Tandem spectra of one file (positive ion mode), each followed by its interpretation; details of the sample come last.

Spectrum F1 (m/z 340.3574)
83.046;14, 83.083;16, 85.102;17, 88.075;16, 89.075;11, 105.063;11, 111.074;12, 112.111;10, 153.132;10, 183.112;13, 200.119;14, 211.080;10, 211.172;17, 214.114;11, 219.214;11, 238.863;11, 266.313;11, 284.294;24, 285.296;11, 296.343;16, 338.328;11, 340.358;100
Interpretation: Tentative composition C22H46NO+. Much of the strong signal is not assigned to this ion. Observed at 613 s.

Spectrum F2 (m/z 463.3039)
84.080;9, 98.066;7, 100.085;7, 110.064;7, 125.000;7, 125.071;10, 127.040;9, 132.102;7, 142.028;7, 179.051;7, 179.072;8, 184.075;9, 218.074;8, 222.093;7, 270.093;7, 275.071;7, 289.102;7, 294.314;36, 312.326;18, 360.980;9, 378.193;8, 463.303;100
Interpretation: By mass alone: 125.071 C6H9N2O+, 84.080 C5H10N+. Observed at 451 s.

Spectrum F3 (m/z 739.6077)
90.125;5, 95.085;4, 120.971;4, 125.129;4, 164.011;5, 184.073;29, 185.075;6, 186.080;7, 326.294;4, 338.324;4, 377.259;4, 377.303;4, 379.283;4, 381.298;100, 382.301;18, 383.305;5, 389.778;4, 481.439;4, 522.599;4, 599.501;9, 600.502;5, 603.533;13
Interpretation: The ion is C42H84NaO8+. A better scan would help confirm this. Confidence 0.93. Observed at 558 s.
Peak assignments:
m/z 184.073 C9H12O4+•

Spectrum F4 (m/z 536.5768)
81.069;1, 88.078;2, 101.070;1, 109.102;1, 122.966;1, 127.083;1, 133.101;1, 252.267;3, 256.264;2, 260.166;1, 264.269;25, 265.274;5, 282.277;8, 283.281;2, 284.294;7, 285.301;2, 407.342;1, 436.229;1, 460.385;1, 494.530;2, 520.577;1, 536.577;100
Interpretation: Tentative composition C36H74NO+. Confidence 0.79. Observed at 569 s.
Possible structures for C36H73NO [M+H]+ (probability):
N-octadecyloctadecanamide, CCCCCCCCCCCCCCCCCCNC(=O)CCCCCCCCCCCCCCCCC 13%
15-amino-16-hexyl-15,16-dimethyloctacosan-14-one, CCCCCCCCCCCCCC(=O)C(C)(N)C(C)(CCCCCC)CCCCCCCCCCCC 4%
something else 83%
Peak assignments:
m/z 536.577 precursor
m/z 494.530 C33H68NO+ (C3H6 lost)
m/z 284.294 C18H38NO+
m/z 282.277 C18H36NO+
m/z 264.269 C18H34N+
m/z 256.264 C16H34NO+
m/z 252.267 C17H34N+
m/z 81.069 C6H9+

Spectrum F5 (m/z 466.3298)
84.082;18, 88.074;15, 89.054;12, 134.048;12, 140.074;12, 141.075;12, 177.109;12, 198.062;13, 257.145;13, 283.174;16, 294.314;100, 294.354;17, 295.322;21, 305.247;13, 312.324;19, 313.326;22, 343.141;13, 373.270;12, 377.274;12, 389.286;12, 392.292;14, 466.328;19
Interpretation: Tentative composition C23H49NO6P+. Observed at 457 s.

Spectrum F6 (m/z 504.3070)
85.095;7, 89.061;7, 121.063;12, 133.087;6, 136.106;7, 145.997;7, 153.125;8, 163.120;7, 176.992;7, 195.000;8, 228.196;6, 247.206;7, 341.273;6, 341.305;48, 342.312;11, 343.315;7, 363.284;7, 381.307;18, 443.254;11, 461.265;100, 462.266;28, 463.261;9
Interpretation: Likely the lipid LPE 18:0 (C23H48NO7P, [M+Na]+). Confidence 0.81. Observed at 445 s.
Peak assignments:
m/z 461.265 C21H43NaO7P+ (C2H5N lost)
m/z 443.254 C21H41NaO6P+ (C2H7NO lost)
m/z 341.305 C21H41O3+
m/z 247.206 C17H27O+
m/z 228.196 C13H26NO2+
m/z 176.992 C3H7NaO5P+
m/z 153.125 C8H18NaO+
m/z 145.997 C2H6NNaO3P+
m/z 121.063 C6H10NaO+
m/z 89.061 C4H9O2+

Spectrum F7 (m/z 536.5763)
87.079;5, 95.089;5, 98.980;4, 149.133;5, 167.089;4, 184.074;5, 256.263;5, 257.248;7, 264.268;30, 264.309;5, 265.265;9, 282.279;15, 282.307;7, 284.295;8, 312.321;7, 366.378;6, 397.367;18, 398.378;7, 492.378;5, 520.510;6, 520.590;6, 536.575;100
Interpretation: Tentative composition C36H74NO+. A better scan would help confirm this. Observed at 542 s.

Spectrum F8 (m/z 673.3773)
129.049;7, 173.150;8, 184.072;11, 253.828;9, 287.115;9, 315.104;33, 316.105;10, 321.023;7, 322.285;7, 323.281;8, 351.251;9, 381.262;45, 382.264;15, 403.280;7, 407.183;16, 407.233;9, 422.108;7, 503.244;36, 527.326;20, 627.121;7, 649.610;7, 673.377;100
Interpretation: Likely formula C32H58O13 ([M+Na]+, ion C32H58NaO13+). Observed at 417 s.

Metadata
Organism listed for the study: Pseudomonas aeruginosa group
Instrument: maXis
Sample metadata: health: cystic fibrosis; setting: pH 7; material: sputum culture in artificial CF medium
Title: WinCF pH Experiments
